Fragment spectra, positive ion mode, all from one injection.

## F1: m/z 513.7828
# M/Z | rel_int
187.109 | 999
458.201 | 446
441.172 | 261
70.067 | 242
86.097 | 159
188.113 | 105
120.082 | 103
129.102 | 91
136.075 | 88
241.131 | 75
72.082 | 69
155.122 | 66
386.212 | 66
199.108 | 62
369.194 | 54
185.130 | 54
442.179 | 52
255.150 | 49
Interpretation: Small ions: 120.082 C8H10N+, 86.097 C5H12N+, 72.082 C4H10N+, 70.067 C4H8N+. Possible markers: 86.097 (leucine or isoleucine immonium), 70.067 (proline immonium). Retention 3.1 min.

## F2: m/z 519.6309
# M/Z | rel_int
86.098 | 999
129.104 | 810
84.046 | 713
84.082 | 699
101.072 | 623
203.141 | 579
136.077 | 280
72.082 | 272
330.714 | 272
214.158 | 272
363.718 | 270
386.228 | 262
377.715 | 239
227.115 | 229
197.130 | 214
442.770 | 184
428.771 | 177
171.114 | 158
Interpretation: Small ions: 101.072 C4H9N2O+, 86.098 C5H12N+, 84.082 C5H10N+, 84.046 C4H6NO+, 72.082 C4H10N+. Possible markers: 86.098 (leucine or isoleucine immonium), 84.082 (lysine or pipecolate immonium), 84.046 (glutamate or glutamine fragment). Retention 3.1 min.

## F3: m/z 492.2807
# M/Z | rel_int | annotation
136.077 | 999 | C8H10NO+
110.071 | 476 | C5H8N3+
86.097 | 391 | C5H12N+
422.216 | 277 | 
120.083 | 251 | C8H10N+
129.102 | 184 | C6H13N2O+
448.257 | 169 | 
341.231 | 164 | 
313.236 | 158 | C16H34NaO4+
84.082 | 143 | C5H10N+
213.088 | 133 | C9H13N2O4+
465.287 | 128 | 
203.142 | 99 | 
183.124 | 96 | C6H16N4NaO+
157.108 | 93 | C4H14N4NaO+
481.323 | 93 | 
223.158 | 82 | C11H19N4O+
91.052 | 81 | 
Interpretation: Best ion formula, uncertain: C22H39N5NaO6+. The call may need more than this one scan. Confidence 0.56. Retention 3.2 min.

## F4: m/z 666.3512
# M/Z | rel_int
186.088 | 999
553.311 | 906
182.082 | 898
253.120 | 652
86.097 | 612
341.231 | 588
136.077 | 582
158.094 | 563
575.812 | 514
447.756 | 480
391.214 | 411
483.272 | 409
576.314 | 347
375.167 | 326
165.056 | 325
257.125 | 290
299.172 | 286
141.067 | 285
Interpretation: Small ions: 136.077 C8H10NO+, 86.097 C5H12N+. Possible markers: 136.077 (tyrosine immonium), 86.097 (leucine or isoleucine immonium). Retention 3.4 min.

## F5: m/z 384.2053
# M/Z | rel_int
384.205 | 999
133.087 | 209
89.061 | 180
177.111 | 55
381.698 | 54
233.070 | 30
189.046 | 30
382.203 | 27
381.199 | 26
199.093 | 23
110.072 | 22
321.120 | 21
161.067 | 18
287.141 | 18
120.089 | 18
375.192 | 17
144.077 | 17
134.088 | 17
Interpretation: Small ions: 144.077 C5H10N3O2+, 89.061 C4H9O2+. Possible markers: 89.061 (polyethylene glycol unit). Retention 3.6 min.

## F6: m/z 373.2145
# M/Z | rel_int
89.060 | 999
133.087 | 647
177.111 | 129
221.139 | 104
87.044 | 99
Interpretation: Small ions: 89.060 C4H9O2+, 87.044 C4H7O2+. Possible markers: 89.060 (polyethylene glycol unit). Retention 3.6 min.

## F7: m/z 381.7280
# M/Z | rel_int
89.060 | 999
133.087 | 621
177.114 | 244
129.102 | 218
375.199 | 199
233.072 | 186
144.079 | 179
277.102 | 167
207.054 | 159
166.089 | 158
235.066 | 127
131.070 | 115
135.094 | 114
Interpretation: Small ions: 166.089 C9H12NO2+, 89.060 C4H9O2+. Possible markers: 89.060 (polyethylene glycol unit). Retention 3.6 min.

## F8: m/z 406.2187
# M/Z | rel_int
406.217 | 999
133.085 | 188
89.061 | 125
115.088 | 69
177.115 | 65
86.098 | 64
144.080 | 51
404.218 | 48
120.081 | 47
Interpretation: Small ions: 120.081 C8H10N+, 115.088 C5H11N2O+, 89.061 C4H9O2+. Possible markers: 120.081 (phenylalanine immonium), 89.061 (polyethylene glycol unit). Retention 3.7 min.

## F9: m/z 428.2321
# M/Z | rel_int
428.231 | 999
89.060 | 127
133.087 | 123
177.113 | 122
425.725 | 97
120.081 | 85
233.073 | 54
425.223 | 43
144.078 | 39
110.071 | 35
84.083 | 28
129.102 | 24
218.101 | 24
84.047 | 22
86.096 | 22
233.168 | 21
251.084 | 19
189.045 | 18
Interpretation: Small ions: 133.087 C6H13O3+, 120.081 C8H10N+, 89.060 C4H9O2+, 86.096 C5H12N+. Possible markers: 133.087 (polyethylene glycol unit), 120.081 (phenylalanine immonium), 89.060 (polyethylene glycol unit). Retention 3.7 min.

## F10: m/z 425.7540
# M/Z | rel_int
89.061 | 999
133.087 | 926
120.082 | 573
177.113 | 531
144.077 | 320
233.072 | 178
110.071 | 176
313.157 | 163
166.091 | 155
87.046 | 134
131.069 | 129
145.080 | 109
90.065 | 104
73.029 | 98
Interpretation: Small ions: 144.077 C5H10N3O2+, 120.082 C8H10N+, 89.061 C4H9O2+, 87.046 C4H7O2+, 73.029 C3H5O2+. Possible markers: 120.082 (phenylalanine immonium), 89.061 (polyethylene glycol unit). Retention 3.8 min.

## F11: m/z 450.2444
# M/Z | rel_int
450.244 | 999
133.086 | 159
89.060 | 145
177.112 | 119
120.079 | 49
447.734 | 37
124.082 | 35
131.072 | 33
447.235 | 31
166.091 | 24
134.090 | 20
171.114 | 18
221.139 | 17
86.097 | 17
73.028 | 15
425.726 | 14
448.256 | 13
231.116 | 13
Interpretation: Small ions: 89.060 C4H9O2+, 86.097 C5H12N+, 73.028 C3H5O2+. Possible markers: 89.060 (polyethylene glycol unit). Retention 3.8 min.

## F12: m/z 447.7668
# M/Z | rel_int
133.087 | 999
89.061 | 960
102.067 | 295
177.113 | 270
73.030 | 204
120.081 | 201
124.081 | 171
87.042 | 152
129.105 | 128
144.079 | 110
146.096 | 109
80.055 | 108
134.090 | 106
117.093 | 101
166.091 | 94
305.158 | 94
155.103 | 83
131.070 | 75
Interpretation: Small ions: 117.093 C6H13O2+, 89.061 C4H9O2+, 73.030 C3H5O2+. Possible markers: 89.061 (polyethylene glycol unit). Retention 3.8 min.

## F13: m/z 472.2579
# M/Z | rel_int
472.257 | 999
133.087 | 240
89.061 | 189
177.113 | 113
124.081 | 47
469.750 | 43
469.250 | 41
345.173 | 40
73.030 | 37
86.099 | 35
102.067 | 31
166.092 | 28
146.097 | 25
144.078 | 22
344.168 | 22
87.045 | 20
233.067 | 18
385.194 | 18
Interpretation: Small ions: 146.097 C10H12N+, 89.061 C4H9O2+, 87.045 C4H7O2+, 73.030 C3H5O2+. Possible markers: 89.061 (polyethylene glycol unit). Retention 3.9 min.

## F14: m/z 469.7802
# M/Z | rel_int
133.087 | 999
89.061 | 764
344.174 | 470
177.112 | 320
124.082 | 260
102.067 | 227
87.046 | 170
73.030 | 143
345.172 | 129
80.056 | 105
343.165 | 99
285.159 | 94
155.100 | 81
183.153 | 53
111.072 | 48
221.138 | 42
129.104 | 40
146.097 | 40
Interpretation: Small ions: 89.061 C4H9O2+, 87.046 C4H7O2+. Possible markers: 89.061 (polyethylene glycol unit). Retention 3.9 min.

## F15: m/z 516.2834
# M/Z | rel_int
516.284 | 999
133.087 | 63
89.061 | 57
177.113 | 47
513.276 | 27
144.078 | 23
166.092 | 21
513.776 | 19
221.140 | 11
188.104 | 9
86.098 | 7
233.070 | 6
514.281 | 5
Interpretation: Small ions: 89.061 C4H9O2+, 86.098 C5H12N+. Possible markers: 89.061 (polyethylene glycol unit). Retention 3.9 min.

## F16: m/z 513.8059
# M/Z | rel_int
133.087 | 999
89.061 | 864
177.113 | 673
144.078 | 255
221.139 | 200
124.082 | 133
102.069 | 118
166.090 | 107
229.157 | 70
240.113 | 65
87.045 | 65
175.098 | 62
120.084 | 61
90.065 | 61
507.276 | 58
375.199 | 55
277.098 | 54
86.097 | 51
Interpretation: Small ions: 89.061 C4H9O2+, 87.045 C4H7O2+, 86.097 C5H12N+. Possible markers: 89.061 (polyethylene glycol unit). Retention 3.9 min.

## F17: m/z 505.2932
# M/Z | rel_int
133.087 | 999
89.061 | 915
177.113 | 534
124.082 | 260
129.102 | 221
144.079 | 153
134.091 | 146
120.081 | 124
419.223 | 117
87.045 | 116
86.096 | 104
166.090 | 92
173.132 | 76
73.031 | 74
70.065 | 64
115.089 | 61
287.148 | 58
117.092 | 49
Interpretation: Small ions: 133.087 C6H13O3+, 89.061 C4H9O2+, 87.045 C4H7O2+, 86.096 C5H12N+, 70.065 C4H8N+. Possible markers: 133.087 (polyethylene glycol unit), 89.061 (polyethylene glycol unit). Retention 3.9 min.

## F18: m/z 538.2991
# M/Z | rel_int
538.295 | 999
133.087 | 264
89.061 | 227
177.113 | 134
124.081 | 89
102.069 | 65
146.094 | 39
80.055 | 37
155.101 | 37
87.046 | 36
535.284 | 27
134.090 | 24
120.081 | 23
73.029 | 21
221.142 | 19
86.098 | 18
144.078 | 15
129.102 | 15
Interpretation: Small ions: 120.081 C8H10N+, 89.061 C4H9O2+, 86.098 C5H12N+, 73.029 C3H5O2+. Possible markers: 89.061 (polyethylene glycol unit). Retention 4.0 min.

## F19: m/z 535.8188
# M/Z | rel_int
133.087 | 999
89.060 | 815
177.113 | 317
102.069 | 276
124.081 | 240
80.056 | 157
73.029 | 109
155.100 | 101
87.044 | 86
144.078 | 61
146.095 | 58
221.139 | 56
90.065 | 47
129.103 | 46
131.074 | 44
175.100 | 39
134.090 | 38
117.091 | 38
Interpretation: Small ions: 89.060 C4H9O2+, 87.044 C4H7O2+, 73.029 C3H5O2+. Possible markers: 89.060 (polyethylene glycol unit). Retention 4.0 min.

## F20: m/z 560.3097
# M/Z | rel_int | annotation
560.309 | 999 | C27H46NO11+ precursor
133.087 | 73 | C6H13O3+
177.113 | 47 | C8H17O4+
89.061 | 44 | C4H9O2+
144.078 | 38 | 
166.091 | 18 | 
557.299 | 15 | 
188.104 | 11 | 
557.801 | 9 | 
221.140 | 9 | C10H21O5+
558.298 | 8 | 
134.090 | 6 | 
Interpretation: Best ion formula, uncertain: C27H46NO11+. Another ion of the same compound would help confirm this. Confidence 0.69. Retention 4.0 min.

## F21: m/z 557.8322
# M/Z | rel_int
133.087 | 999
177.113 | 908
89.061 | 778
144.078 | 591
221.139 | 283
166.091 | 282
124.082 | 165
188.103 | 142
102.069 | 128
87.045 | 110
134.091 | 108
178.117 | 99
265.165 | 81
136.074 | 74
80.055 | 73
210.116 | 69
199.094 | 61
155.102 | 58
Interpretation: Small ions: 89.061 C4H9O2+, 87.045 C4H7O2+. Possible markers: 89.061 (polyethylene glycol unit). Retention 4.0 min.

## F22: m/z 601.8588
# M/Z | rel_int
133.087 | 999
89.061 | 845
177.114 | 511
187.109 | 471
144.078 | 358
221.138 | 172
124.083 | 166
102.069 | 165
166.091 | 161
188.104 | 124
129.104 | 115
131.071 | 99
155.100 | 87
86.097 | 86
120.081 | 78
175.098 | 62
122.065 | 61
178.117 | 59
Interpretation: Small ions: 129.104 C6H13N2O+, 120.081 C8H10N+, 89.061 C4H9O2+, 86.097 C5H12N+. Possible markers: 89.061 (polyethylene glycol unit). Retention 4.1 min.

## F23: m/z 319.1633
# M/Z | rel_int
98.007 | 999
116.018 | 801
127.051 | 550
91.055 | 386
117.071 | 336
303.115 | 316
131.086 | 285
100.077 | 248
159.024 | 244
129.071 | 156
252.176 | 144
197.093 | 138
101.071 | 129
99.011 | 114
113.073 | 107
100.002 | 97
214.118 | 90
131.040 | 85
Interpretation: Small ions: 131.086 C10H11+, 117.071 C9H9+, 101.071 C4H9N2O+, 100.077 C5H10NO+, 100.002 C3H2NO3+, 91.055 C7H7+. Possible markers: 91.055 (benzyl or tropylium). Retention 4.4 min.

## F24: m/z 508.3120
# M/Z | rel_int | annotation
121.066 | 999 | C8H9O+
165.092 | 460 | C10H13O2+
89.060 | 305 | C4H9O2+
133.086 | 213 | C6H13O3+
93.072 | 143 | C7H9+
136.078 | 113 | 
147.081 | 98 | C10H11O+
122.070 | 92 | 
177.114 | 83 | C8H17O4+
209.118 | 81 | C12H17O3+
166.095 | 76 | 
149.098 | 56 | C10H13O+
91.054 | 53 | C7H7+
120.082 | 50 | 
182.085 | 45 | 
Interpretation: [M+NH4]+ of C24H42O10, probably OCCOCCOCCOCCOCCOCCOCCOCCOCCOc1ccccc1. Likely class: Phenol ethers. Confidence 0.75. Retention 4.4 min.
Chance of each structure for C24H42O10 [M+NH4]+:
- OCCOCCOCCOCCOCCOCCOCCOCCOCCOc1ccccc1 (0.75)
- not listed (0.25)

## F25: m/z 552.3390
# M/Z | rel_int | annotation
121.066 | 999 | C8H9O+
165.093 | 305 | C10H13O2+
133.087 | 250 | C6H13O3+
89.060 | 174 | C4H9O2+
209.119 | 116 | C12H17O3+
122.069 | 95 | 
535.314 | 91 | C26H47O11+ (NH3 lost)
93.071 | 86 | C7H9+
221.142 | 83 | 
147.083 | 69 | 
177.113 | 66 | C8H17O4+
129.103 | 64 | 
120.083 | 62 | 
191.107 | 47 | C12H15O2+
103.056 | 47 | C8H7+
123.071 | 41 | 
166.098 | 40 | 
90.063 | 37 | 
Interpretation: [M+NH4]+ of C26H46O11, probably OCCOCCOCCOCCOCCOCCOCCOCCOCCOCCOc1ccccc1. Likely class: Phenol ethers. Confidence 0.72. Retention 4.5 min.
Chance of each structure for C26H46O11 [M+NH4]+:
- OCCOCCOCCOCCOCCOCCOCCOCCOCCOCCOc1ccccc1 (0.72)
- not listed (0.28)

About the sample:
Source: Homo sapiens
Instrument: maXis
Preparation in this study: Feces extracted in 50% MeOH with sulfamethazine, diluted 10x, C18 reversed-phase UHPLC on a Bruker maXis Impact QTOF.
Run details: treatment: no buffer; extract: 50% methanol; method: C18 RP-UHPLC, Bruker maXis Impact; clinical group: HIV infection with opioid and methamphetamine addiction; material: feces
Dataset: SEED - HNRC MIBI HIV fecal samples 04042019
